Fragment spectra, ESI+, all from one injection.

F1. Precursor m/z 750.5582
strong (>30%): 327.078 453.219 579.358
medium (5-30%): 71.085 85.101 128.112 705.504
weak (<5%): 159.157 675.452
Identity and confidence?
Low-mass fragments fit 85.101 C6H13+, 71.085 C5H11+. Tentative formulas, best first: C47H77NO4P+ (score 0.21, explains 55%). Eluted at 1451 s.

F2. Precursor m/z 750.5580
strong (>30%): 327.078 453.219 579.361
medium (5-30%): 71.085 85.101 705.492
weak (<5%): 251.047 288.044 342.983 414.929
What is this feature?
Low-mass fragments fit 85.101 C6H13+, 71.085 C5H11+. Eluted at 1452 s.

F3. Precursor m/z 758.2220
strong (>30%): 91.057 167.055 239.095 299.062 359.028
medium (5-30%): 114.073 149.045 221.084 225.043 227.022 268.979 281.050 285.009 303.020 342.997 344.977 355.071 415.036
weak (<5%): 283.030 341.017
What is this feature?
Likely siloxane background ion. Eluted at 1453 s.

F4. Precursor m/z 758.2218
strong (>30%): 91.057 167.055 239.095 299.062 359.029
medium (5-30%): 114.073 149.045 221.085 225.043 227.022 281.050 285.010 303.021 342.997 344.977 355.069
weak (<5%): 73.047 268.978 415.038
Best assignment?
Likely siloxane background ion. Eluted at 1454 s.

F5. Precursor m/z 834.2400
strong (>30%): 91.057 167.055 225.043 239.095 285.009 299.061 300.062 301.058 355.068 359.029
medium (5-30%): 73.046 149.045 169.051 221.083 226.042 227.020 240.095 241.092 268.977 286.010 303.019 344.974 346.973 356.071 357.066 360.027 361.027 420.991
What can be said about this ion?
Likely siloxane background ion. This scan alone may not settle the call. Eluted at 1455 s.

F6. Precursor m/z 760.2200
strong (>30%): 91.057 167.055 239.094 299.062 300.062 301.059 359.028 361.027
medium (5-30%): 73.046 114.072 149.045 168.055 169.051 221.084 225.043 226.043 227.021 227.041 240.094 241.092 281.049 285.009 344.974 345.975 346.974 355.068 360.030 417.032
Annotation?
Likely siloxane background ion. Eluted at 1457 s.

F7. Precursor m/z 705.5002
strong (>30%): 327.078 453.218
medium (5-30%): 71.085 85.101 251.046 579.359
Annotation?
Best ion formula, uncertain: C45H70O4P+. Likely class: Organic phosphoric acids and derivatives. Eluted at 1458 s.
Structure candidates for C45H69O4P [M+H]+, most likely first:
- tris(2-nonylphenyl) phosphate, CCCCCCCCCc1ccccc1OP(=O)(Oc1ccccc1CCCCCCCCC)Oc1ccccc1CCCCCCCCC (9%)
- tris[2-(7-methyloctyl)phenyl] phosphate, CC(C)CCCCCCc1ccccc1OP(=O)(Oc1ccccc1CCCCCCC(C)C)Oc1ccccc1CCCCCCC(C)C (7%)
- tris(4-nonylphenyl) phosphate, CCCCCCCCCc1ccc(OP(=O)(Oc2ccc(CCCCCCCCC)cc2)Oc2ccc(CCCCCCCCC)cc2)cc1 (7%)
- CCCCCCC(C)(C)c1ccc(OP(=O)(Oc2ccc(C(C)(C)CCCCCC)cc2)Oc2ccc(C(C)(C)CCCCCC)cc2)cc1 (in silico) (4%)
- none of these (73%)

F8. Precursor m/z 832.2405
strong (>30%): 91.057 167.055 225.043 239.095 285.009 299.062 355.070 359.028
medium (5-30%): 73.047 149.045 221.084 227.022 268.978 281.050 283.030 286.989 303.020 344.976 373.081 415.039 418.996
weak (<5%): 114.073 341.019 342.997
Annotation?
Likely siloxane background ion. Eluted at 1458 s.

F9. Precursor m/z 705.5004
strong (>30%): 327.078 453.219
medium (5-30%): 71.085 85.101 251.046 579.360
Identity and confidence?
Main product ions: 453.219 C27H34O4P+, 327.078 C18H16O4P+, 85.101 C6H13+, 71.085 C5H11+. Best ion formula, uncertain: C45H70O4P+. Likely class: Organic phosphoric acids and derivatives. Eluted at 1459 s.
Structure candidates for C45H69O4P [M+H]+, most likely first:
- tris(2-nonylphenyl) phosphate, CCCCCCCCCc1ccccc1OP(=O)(Oc1ccccc1CCCCCCCCC)Oc1ccccc1CCCCCCCCC (9%)
- tris[2-(7-methyloctyl)phenyl] phosphate, CC(C)CCCCCCc1ccccc1OP(=O)(Oc1ccccc1CCCCCCC(C)C)Oc1ccccc1CCCCCCC(C)C (7%)
- tris(4-nonylphenyl) phosphate, CCCCCCCCCc1ccc(OP(=O)(Oc2ccc(CCCCCCCCC)cc2)Oc2ccc(CCCCCCCCC)cc2)cc1 (7%)
- CCCCCCC(C)(C)c1ccc(OP(=O)(Oc2ccc(C(C)(C)CCCCCC)cc2)Oc2ccc(C(C)(C)CCCCCC)cc2)cc1 (in silico) (4%)
- none of these (73%)

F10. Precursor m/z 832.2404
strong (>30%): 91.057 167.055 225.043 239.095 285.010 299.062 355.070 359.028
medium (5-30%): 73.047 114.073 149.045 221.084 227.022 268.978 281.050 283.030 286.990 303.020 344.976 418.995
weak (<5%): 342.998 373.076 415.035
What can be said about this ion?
Likely siloxane background ion. Eluted at 1460 s.

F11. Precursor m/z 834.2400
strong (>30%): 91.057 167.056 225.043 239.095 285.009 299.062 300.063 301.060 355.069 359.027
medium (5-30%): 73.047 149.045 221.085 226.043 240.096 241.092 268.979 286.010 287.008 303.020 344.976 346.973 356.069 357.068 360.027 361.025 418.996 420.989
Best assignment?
Likely siloxane background ion. This scan alone may not settle the call. Eluted at 1462 s.

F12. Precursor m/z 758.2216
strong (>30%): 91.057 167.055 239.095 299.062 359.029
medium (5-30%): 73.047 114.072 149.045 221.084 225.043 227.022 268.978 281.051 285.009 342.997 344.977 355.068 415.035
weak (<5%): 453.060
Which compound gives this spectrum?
Likely siloxane background ion. Eluted at 1463 s.

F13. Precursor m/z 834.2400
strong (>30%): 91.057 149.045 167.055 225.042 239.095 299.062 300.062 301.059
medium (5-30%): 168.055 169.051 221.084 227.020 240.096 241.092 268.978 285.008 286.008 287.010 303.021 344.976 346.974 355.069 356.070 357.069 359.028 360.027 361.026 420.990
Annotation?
Likely siloxane background ion. This scan alone may not settle the call. Eluted at 1464 s.

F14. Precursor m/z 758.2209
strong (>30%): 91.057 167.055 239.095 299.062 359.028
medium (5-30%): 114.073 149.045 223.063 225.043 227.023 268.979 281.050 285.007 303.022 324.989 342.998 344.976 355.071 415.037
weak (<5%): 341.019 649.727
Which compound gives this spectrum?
Likely siloxane background ion. Eluted at 1464 s.

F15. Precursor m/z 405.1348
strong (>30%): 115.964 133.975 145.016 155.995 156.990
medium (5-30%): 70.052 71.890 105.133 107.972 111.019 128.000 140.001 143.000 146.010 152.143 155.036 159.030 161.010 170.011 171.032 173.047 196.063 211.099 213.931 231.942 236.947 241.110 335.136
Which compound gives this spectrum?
Low-mass fragments fit 152.143 C10H18N+, 111.019 C4H3N2O2+. Eluted at 1464 s.

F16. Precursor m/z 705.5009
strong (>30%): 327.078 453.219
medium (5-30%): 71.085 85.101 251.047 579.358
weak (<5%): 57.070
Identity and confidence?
Best ion formula, uncertain: C45H70O4P+. Likely class: Organic phosphoric acids and derivatives. Eluted at 1467 s.
Structure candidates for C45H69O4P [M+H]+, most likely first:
- tris(2-nonylphenyl) phosphate, CCCCCCCCCc1ccccc1OP(=O)(Oc1ccccc1CCCCCCCCC)Oc1ccccc1CCCCCCCCC (9%)
- tris[2-(7-methyloctyl)phenyl] phosphate, CC(C)CCCCCCc1ccccc1OP(=O)(Oc1ccccc1CCCCCCC(C)C)Oc1ccccc1CCCCCCC(C)C (7%)
- tris(4-nonylphenyl) phosphate, CCCCCCCCCc1ccc(OP(=O)(Oc2ccc(CCCCCCCCC)cc2)Oc2ccc(CCCCCCCCC)cc2)cc1 (7%)
- CCCCCCC(C)(C)c1ccc(OP(=O)(Oc2ccc(C(C)(C)CCCCCC)cc2)Oc2ccc(C(C)(C)CCCCCC)cc2)cc1 (in silico) (4%)
- none of these (73%)

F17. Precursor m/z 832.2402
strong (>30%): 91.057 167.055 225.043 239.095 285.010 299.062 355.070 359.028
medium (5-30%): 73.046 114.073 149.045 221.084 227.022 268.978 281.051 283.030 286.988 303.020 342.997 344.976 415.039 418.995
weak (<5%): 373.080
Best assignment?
Likely siloxane background ion. Eluted at 1468 s.

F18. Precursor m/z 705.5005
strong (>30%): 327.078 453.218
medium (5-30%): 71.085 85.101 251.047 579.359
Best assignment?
Main product ions: 453.218 C27H34O4P+, 327.078 C18H16O4P+, 85.101 C6H13+, 71.085 C5H11+. Best ion formula, uncertain: C45H70O4P+. Likely class: Organic phosphoric acids and derivatives. Eluted at 1468 s.
Structure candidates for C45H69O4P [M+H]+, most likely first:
- tris(2-nonylphenyl) phosphate, CCCCCCCCCc1ccccc1OP(=O)(Oc1ccccc1CCCCCCCCC)Oc1ccccc1CCCCCCCCC (9%)
- tris[2-(7-methyloctyl)phenyl] phosphate, CC(C)CCCCCCc1ccccc1OP(=O)(Oc1ccccc1CCCCCCC(C)C)Oc1ccccc1CCCCCCC(C)C (7%)
- tris(4-nonylphenyl) phosphate, CCCCCCCCCc1ccc(OP(=O)(Oc2ccc(CCCCCCCCC)cc2)Oc2ccc(CCCCCCCCC)cc2)cc1 (7%)
- CCCCCCC(C)(C)c1ccc(OP(=O)(Oc2ccc(C(C)(C)CCCCCC)cc2)Oc2ccc(C(C)(C)CCCCCC)cc2)cc1 (in silico) (4%)
- none of these (73%)

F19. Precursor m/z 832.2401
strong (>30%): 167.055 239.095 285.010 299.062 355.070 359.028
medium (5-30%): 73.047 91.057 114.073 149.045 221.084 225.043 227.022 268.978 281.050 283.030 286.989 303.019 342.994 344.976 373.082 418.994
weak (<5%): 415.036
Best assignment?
Likely siloxane background ion. Eluted at 1469 s.

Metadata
Source given for the study: environmental samples
Mass spectrometer: Q Exactive
Preparation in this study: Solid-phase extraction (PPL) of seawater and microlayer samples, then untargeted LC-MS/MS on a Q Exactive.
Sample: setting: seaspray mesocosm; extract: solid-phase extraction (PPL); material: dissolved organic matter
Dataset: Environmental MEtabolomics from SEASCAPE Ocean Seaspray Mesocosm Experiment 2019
